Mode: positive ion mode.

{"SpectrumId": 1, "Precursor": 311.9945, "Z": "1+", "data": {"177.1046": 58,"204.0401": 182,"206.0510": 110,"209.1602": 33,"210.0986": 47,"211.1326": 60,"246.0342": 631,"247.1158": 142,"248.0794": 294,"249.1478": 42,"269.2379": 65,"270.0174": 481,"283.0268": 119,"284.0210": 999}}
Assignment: Likely inorganic or metal-containing ion. A better scan would help confirm this. RT 0.4 min. CE 35.

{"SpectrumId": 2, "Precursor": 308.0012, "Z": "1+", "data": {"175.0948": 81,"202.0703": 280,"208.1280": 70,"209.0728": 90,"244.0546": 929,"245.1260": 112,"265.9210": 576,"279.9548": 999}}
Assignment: Likely inorganic or metal-containing ion. A better scan would help confirm this. RT 0.4 min. CE 35.

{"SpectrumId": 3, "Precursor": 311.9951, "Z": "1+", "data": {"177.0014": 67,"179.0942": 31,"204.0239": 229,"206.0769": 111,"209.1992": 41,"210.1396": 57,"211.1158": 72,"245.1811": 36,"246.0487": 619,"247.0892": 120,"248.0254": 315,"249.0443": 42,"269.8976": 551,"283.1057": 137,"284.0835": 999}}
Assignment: Likely inorganic or metal-containing ion. A better scan would help confirm this. RT 0.4 min. CE 35.

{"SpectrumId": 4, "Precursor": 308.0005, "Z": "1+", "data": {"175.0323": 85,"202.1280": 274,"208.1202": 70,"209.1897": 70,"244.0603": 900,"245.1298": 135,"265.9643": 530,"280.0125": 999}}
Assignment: Likely inorganic or metal-containing ion. A better scan would help confirm this. RT 0.4 min. CE 35.

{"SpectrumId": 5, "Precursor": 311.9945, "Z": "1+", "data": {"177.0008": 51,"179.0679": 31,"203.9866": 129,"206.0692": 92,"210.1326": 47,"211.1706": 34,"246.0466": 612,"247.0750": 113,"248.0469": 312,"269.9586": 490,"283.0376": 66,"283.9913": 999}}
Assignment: Likely inorganic or metal-containing ion. A better scan would help confirm this. RT 0.5 min. CE 35.

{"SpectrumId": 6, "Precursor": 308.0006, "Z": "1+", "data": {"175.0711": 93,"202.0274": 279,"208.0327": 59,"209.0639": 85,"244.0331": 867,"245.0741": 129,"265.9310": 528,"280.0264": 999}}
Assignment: Likely inorganic or metal-containing ion. A better scan would help confirm this. RT 0.5 min. CE 35.

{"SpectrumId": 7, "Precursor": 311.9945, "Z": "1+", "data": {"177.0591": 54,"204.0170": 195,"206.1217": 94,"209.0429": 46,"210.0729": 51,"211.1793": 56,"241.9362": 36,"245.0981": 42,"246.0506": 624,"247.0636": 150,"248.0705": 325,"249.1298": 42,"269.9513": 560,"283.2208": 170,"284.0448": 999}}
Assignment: Likely inorganic or metal-containing ion. A better scan would help confirm this. RT 0.5 min. CE 35.

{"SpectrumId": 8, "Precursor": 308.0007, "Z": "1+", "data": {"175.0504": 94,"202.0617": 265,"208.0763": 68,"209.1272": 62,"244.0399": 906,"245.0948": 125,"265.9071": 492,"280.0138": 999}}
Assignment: Likely inorganic or metal-containing ion. A better scan would help confirm this. RT 0.5 min. CE 35.

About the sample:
Source given for the study: Brassica oleracea var. capitata
Instrument: LTQ-FT (Thermo Fisher Scientific)
Sample: organism: Brassica oleracea var. capitata; cultivar: Kinkei201gou; tissue: leaf
Dataset: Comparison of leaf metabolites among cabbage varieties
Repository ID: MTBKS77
